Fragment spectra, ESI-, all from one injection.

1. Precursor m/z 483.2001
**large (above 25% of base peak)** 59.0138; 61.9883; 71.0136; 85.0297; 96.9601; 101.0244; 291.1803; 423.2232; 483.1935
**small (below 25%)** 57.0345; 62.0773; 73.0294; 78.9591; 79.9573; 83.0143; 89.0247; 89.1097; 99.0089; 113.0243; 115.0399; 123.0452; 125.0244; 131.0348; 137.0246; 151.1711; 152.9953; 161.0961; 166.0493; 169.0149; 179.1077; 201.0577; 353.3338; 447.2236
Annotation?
Small ions: 125.0244 C6H5O3-, 123.0452 C7H7O2-, 115.0399 C5H7O3-, 113.0243 C5H5O3-, 101.0244 C4H5O3-, 99.0089 C4H3O3-, 89.0247 C3H5O3-, 85.0297 C4H5O2-, 83.0143 C4H3O2-, 73.0294 C3H5O2-, 71.0136 C3H3O2-, 59.0138 C2H3O2-, 57.0345 C3H5O-. Possible markers: 113.0243 (hexuronic acid or hexose fragment). CE 27.5.

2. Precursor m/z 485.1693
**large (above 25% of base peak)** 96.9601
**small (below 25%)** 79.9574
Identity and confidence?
Ion C19H33O12S-, likely [M-H]- of C19H34O12S; structure open. Estimated probability 0.90. CE 27.5.
Peak formulas, by exact mass: 96.9601 HO4S-

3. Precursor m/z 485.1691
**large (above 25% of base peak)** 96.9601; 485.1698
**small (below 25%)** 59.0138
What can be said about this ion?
Ion C19H33O12S-, likely [M-H]- of C19H34O12S; structure open. Estimated probability 0.89. CE 27.5.
Peak formulas, by exact mass: 59.0138 C2H3O2- | 96.9601 HO4S- | 485.1698 C19H33O12S- precursor

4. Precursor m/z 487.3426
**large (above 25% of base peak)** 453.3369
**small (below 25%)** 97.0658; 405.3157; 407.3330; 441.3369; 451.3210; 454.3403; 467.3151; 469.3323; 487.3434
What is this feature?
The ion is C30H47O5-. CE 27.5.

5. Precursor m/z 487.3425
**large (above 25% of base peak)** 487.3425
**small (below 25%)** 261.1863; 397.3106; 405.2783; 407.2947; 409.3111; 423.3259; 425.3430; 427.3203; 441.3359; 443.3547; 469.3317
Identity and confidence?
The ion is C30H47O5-. Class: Prenol lipids. Estimated probability 1.00. CE 27.5.
Peak formulas, by exact mass: 261.1863 C17H25O2- | 397.3106 C27H41O2- (loss of C3H6O3) | 409.3111 C28H41O2- (loss of C2H6O3) | 425.3430 C29H45O2- (loss of CH2O3) | 443.3547 C29H47O3- (loss of CO2) | 469.3317 C30H45O4- (loss of H2O) | 487.3425 C30H47O5- precursor

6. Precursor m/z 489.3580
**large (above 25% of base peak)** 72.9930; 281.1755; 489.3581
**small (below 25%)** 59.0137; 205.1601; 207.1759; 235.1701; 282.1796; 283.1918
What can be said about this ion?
Tentative composition C30H49O5-. Estimated probability 0.58. CE 27.5.
Peak formulas, by exact mass: 59.0137 C2H3O2- | 72.9930 C2HO3- | 207.1759 C14H23O- | 235.1701 C15H23O2- | 281.1755 C16H25O4- | 283.1918 C16H27O4- | 489.3581 C30H49O5- precursor

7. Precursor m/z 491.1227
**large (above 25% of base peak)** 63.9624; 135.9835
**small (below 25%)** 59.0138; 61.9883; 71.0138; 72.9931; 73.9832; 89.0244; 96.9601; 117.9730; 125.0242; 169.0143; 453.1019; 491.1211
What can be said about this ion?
Ranked ion formulas (unconfirmed): C20H27O12S-, score 0.53. The first would be C20H28O12S as [M-H]-. Under C20H27O12S-: main product ions: 96.9601 HO4S-, 72.9931 C2HO3-, 71.0138 C3H3O2-, 59.0138 C2H3O2-. CE 27.5.

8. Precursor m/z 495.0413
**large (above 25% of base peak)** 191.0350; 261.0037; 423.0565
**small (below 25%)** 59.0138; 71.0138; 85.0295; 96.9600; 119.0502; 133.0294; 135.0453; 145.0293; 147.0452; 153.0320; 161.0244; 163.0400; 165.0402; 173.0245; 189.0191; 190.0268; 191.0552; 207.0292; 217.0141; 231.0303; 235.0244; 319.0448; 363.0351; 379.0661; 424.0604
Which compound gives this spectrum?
Ion C20H15O15-, likely [M-H]- of C20H16O15; structure open. Estimated probability 0.80. CE 27.5.
Peak formulas, by exact mass: 59.0138 C2H3O2- | 71.0138 C3H3O2- | 133.0294 C8H5O2- | 135.0453 C8H7O2- | 145.0293 C9H5O2- | 147.0452 C9H7O2- | 161.0244 C9H5O3- | 163.0400 C9H7O3- | 191.0350 C10H7O4- | 235.0244 C11H7O6- | 363.0351 C16H11O10- | 423.0565 C18H15O12- (loss of C2O3)

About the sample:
Study organism: Camellia sinensis
Mass spectrometer: Q Exactive
Title: Reference metabolome of Camellia sinensis, several tissues, redundant spectra removed
